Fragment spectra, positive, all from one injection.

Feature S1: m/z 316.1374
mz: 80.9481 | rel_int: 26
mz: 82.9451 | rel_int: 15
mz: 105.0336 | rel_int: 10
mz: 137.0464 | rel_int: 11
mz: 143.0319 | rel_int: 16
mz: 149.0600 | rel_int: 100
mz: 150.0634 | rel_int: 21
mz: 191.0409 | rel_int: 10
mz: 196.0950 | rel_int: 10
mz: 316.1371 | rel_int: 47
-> Likely CC(C)CC(NC(C=O)C(O)C(O)C(O)CO)C(=O)O or a close isomer (C12H23NO7, [M+Na]+). Likely class: Carboxylic acids and derivatives. This scan alone may not settle the call. (p = 0.78). It comes off at 23 s.
Structure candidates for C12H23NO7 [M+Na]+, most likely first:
CC(C)CC(NC(C=O)C(O)C(O)C(O)CO)C(=O)O, p=32%
CCC(C)C(NC(C=O)C(O)C(O)C(O)CO)C(=O)O (in silico), p=6%
not listed, p=62%
Peaks:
105.0336: C7H5O+
143.0319: C4H8NaO4+ (C8H15NO3 lost)
149.0600: C9H9O2+ (C3H14NNaO5 lost)
196.0950: C8H15NNaO3+ (C4H8O4 lost)
316.1371: C12H23NNaO7+ (precursor)

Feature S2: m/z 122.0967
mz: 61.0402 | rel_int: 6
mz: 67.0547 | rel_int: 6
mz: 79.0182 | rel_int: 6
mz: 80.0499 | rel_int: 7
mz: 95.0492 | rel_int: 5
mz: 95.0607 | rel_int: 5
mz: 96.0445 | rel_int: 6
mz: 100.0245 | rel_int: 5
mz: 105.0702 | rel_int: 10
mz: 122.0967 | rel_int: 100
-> Composition C8H12N+; not identified further. It comes off at 29 s.

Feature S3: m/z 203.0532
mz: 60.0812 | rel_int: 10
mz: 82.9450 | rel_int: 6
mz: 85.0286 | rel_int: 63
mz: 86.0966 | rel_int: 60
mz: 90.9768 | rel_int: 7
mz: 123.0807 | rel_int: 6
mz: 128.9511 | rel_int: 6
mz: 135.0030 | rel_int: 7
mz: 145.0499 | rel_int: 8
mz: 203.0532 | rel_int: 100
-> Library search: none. No formula scored well. It comes off at 24 s.

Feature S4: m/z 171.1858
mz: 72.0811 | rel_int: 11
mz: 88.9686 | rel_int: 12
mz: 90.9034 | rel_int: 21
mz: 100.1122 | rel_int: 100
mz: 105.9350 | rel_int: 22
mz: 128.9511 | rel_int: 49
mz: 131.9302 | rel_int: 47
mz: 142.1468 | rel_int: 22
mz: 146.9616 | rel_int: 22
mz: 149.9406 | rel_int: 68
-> Ion C10H23N2+, likely [M+H]+ of C10H22N2; structure open. Some main peaks are unassigned, so the spectrum may be mixed. It comes off at 25 s.

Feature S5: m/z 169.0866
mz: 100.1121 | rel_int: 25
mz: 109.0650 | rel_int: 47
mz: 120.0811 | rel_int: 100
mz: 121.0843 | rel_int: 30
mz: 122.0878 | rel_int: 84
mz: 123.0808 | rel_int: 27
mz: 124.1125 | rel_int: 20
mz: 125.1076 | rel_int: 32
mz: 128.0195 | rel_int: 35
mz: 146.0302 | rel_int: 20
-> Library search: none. No formula scored well. Neutral losses: CH2O2 to 123.0808, C2H4O2 to 109.0650. Small ions: 123.0808 C8H11O+, 120.0811 C8H10N+, 109.0650 C7H9O+. It comes off at 31 s.

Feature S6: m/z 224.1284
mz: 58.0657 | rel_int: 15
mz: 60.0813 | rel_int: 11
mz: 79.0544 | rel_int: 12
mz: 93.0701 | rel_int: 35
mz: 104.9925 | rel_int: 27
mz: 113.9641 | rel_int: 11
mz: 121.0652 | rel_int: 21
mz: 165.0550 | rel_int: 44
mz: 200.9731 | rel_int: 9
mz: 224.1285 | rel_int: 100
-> Ion formula probably C12H18NO3+. (p = 0.57). It comes off at 31 s.
Peaks:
58.0657: C3H8N+ (C9H10O3 lost)
60.0813: C3H10N+ (C9H8O3 lost)
79.0544: C6H7+ (C6H11NO3 lost)
93.0701: C7H9+ (C5H9NO3 lost)
121.0652: C8H9O+ (C4H9NO2 lost)
165.0550: C9H9O3+ (C3H9N lost)
224.1285: C12H18NO3+ (precursor)

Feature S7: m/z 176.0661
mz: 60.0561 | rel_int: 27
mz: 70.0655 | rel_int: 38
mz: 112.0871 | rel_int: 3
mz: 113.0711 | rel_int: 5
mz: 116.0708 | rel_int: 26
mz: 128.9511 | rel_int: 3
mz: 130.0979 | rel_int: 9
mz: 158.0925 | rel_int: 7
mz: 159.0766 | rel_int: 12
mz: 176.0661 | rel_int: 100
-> Ion formula probably C5H10N3O4+. Possibly formed in the source. (p = 0.70). It comes off at 23 s.
Peaks:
70.0655: C4H8N+ (CH2N2O4 lost)
176.0661: C5H10N3O4+ (precursor)

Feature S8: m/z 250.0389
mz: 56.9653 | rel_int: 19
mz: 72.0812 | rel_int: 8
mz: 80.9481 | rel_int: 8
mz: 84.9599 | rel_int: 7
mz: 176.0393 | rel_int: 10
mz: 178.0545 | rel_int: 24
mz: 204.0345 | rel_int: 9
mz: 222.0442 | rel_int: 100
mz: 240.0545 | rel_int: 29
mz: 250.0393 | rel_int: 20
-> Probably not a sample metabolite as such: calcium adduct ion, CaC10H12NO4+. (p = 0.67). It comes off at 32 s.

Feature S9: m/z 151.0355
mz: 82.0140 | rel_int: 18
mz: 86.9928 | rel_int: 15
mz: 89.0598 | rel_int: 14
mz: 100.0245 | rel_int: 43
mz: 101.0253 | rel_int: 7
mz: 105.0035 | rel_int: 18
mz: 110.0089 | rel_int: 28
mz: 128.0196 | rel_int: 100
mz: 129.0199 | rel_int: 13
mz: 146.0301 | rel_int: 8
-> Probably not a sample metabolite as such: magnesium adduct ion, MgC5H7N2O2+. (p = 0.79). It comes off at 26 s.

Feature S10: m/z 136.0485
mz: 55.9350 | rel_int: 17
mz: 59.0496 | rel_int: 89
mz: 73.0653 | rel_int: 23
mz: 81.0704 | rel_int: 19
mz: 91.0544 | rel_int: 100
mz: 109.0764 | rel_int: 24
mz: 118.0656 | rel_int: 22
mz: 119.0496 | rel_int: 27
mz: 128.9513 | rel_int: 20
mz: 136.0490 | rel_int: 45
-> Ion formula probably C4H7N3NaO+. This ion alone may not settle the call. It comes off at 30 s.

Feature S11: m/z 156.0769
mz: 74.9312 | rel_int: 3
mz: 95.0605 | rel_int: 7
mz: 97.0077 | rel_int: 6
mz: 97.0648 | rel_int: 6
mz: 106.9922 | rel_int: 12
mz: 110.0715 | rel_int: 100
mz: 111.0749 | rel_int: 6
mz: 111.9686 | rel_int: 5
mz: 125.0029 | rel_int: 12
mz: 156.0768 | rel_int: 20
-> [M+H]+ of C6H9N3O2; best candidate, uncertain: histidine, NC(Cc1c[nH]cn1)C(=O)O. (p = 0.56). It comes off at 26 s.
Structure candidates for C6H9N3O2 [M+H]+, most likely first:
histidine, NC(Cc1c[nH]cn1)C(=O)O, p=56%
not listed, p=44%
Peaks:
95.0605: C5H7N2+ (CH3NO2 lost)
110.0715: C5H8N3+ (CH2O2 lost)
156.0768: C6H10N3O2+ (precursor)

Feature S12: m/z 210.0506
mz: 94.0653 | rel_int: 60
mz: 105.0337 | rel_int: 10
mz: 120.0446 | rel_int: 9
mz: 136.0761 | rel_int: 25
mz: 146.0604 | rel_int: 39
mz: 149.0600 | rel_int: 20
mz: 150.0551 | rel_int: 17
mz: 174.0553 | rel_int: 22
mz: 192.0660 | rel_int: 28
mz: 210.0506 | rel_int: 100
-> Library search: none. No formula scored well. It comes off at 32 s.

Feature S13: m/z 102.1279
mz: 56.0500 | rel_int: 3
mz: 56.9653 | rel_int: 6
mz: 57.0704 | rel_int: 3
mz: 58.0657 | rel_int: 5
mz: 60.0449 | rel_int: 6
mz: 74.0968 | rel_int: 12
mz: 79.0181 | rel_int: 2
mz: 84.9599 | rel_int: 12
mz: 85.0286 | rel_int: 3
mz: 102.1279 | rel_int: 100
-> Ion C6H16N+, likely [M+H]+ of C6H15N; structure open. It comes off at 28 s.

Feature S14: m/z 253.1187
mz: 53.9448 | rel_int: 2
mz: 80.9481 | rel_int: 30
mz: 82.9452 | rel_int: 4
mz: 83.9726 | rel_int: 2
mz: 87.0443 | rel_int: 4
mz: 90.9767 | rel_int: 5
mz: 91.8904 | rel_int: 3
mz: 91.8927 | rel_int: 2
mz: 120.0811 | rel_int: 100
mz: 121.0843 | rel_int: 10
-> Likely H-Phe-Ser-OH, NC(Cc1ccccc1)C(=O)NC(CO)C(=O)O or a close isomer (C12H16N2O4, [M+H]+). Likely class: Carboxylic acids and derivatives. (p = 0.73). It comes off at 26 s.
Structure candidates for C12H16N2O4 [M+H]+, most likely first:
H-Phe-Ser-OH, NC(Cc1ccccc1)C(=O)NC(CO)C(=O)O, p=73%
not listed, p=27%
Peaks:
120.0811: C8H10N+ (C4H7NO4 lost)

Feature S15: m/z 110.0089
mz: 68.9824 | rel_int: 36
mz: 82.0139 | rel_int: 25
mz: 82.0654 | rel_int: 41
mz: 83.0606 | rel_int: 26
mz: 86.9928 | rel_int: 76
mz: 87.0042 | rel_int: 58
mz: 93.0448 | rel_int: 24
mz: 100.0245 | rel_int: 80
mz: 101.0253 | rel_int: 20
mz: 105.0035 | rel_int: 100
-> Probably not a sample metabolite as such: magnesium adduct ion, MgC3H4NO2+. (p = 0.79). It comes off at 25 s.

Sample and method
Organism: Homo sapiens
MS platform: Q Exactive
Sample: material: serum
Dataset: U19 T1000 Serum Untargeted Metabolomics
Tags: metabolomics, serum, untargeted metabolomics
